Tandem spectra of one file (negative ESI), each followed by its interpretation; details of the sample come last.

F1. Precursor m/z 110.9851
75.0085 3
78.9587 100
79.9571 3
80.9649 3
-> Neutral losses: CH4O to 78.9587. Likely Methyl dihydrogen phosphate, COP(=O)(O)O (CH5O4P, [M-H]-). Estimated probability 0.81. The spectrum may be mixed. Retention 100 s. Collision energy 35.
Structure candidates for CH5O4P [M-H]-, most likely first: Methyl dihydrogen phosphate, COP(=O)(O)O (81%) | other (19%)

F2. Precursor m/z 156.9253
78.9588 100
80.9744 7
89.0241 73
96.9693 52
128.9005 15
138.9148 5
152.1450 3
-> Reads as inorganic or metal-containing ion. Estimated probability 0.80. Retention 89 s. Collision energy 35.

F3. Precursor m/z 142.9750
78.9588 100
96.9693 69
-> Neutral losses: CH2O2 to 96.9693, CH2O2 + H2O to 78.9588. Fragment formulas: 96.9693 H2O4P-, 78.9588 O3P-. Tentative composition CH4O6P-. Estimated probability 0.87. Retention 91 s. Collision energy 35.

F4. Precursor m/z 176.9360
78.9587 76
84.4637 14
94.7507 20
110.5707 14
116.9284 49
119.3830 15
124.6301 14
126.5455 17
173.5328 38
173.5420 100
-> Reads as inorganic or metal-containing ion. A better scan would help confirm this. Estimated probability 0.78. Retention 93 s. Collision energy 35.

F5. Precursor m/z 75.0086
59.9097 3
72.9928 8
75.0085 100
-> Composition C2H3O3-; not identified further. A better scan would help confirm this. Retention 99 s. Collision energy 35.

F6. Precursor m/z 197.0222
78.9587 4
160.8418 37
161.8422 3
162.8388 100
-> Reads as inorganic or metal-containing ion. Estimated probability 0.80. The spectrum may be mixed. Retention 98 s. Collision energy 35.

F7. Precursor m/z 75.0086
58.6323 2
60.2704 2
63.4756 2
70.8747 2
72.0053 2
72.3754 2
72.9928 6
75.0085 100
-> Tentative composition C2H3O3-. Retention 94 s. Collision energy 35.

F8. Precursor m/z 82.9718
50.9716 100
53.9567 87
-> Reads as inorganic or metal-containing ion. A better scan would help confirm this. Estimated probability 0.78. Retention 89 s. Collision energy 35.

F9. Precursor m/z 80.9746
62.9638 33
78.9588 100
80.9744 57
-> Neutral losses: H2O to 62.9638. Composition H2O3P-; not identified further. May be an in-source fragment. Retention 97 s. Collision energy 35.

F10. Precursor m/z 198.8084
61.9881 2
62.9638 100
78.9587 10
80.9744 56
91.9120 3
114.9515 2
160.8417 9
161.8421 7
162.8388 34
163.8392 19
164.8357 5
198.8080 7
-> Reads as inorganic or metal-containing ion. Estimated probability 0.80. The spectrum may be mixed. Retention 96 s. Collision energy 35.

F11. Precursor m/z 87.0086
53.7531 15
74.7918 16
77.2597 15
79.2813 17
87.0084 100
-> Tentative composition C3H3O3-. This ion alone may not settle the call. Retention 98 s. Collision energy 35.

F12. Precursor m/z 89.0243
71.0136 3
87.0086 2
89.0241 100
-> Neutral losses: H2O to 71.0136. Tentatively Lactic acid, CC(O)C(=O)O (C3H6O3, [M-H]-). A better scan would help confirm this. Estimated probability 0.67. Retention 92 s. Collision energy 35.
Structure candidates for C3H6O3 [M-H]-, most likely first: Lactic acid, CC(O)C(=O)O (67%) | Dihydroxyacetone, O=C(CO)CO (7%) | other (26%)

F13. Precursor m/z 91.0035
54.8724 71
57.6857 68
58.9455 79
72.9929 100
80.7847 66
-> Neutral losses: H2O to 72.9929. Composition C2H3O4-; not identified further. A better scan would help confirm this. Some main peaks are unassigned, so the spectrum may be mixed. Retention 92 s. Collision energy 35.

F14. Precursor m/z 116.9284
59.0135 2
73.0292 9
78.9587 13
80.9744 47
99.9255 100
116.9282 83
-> Reads as inorganic or metal-containing ion. Estimated probability 0.80. Retention 99 s. Collision energy 35.

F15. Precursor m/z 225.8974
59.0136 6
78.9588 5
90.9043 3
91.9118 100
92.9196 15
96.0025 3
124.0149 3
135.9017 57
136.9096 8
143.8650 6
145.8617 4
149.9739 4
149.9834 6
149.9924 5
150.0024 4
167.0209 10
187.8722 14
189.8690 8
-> Reads as inorganic or metal-containing ion. Estimated probability 0.80. Retention 100 s. Collision energy 35.

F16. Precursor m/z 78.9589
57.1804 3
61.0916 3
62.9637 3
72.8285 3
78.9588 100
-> Composition O3P-; not identified further. May be an in-source fragment. Retention 92 s. Collision energy 35.

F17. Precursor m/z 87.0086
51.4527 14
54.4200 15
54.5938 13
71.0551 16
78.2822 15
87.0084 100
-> Tentative composition C3H3O3-. This ion alone may not settle the call. Retention 93 s. Collision energy 35.

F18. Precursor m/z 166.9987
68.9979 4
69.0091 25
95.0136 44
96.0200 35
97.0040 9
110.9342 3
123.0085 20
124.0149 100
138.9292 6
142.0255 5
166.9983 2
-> Peaks explained: 95.0136 C5H3O2-, 68.9979 C3HO2-. C7H3O5-; most likely C7H4O5 as [M-H]-. No structure assigned. The spectrum may be mixed. Retention 101 s. Collision energy 35.

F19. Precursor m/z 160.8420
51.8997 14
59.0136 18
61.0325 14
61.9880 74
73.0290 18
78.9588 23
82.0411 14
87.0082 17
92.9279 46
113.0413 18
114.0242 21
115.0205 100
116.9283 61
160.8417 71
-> No confident match or formula. The spectrum may be mixed. Retention 95 s. Collision energy 35.

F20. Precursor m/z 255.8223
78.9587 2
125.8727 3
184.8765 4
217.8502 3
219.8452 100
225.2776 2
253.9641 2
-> Reads as inorganic or metal-containing ion. Estimated probability 0.80. Retention 96 s. Collision energy 35.

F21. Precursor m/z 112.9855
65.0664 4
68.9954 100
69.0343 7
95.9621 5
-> Neutral losses: CO2 to 68.9954. Likely Trifluoroacetic acid, O=C(O)C(F)(F)F (C2HF3O2, [M-H]-). Estimated probability 0.80. Retention 96 s. Collision energy 35.
Structure candidates for C2HF3O2 [M-H]-, most likely first: Trifluoroacetic acid, O=C(O)C(F)(F)F (80%) | other (20%)

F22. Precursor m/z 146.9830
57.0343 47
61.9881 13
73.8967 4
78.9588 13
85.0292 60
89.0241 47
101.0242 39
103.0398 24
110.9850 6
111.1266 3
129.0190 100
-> Unknown. The spectrum may be mixed. Retention 94 s. Collision energy 35.

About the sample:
Sample origin: Homo sapiens
MS platform: Thermo Fusion Tribrid Orbitrap
Preparation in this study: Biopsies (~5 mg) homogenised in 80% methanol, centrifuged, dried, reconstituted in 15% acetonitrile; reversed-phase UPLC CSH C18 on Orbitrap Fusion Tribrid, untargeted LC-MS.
Clinical group: ulcerative colitis
Treatment: before FMT-AID
Material: colon biopsy
This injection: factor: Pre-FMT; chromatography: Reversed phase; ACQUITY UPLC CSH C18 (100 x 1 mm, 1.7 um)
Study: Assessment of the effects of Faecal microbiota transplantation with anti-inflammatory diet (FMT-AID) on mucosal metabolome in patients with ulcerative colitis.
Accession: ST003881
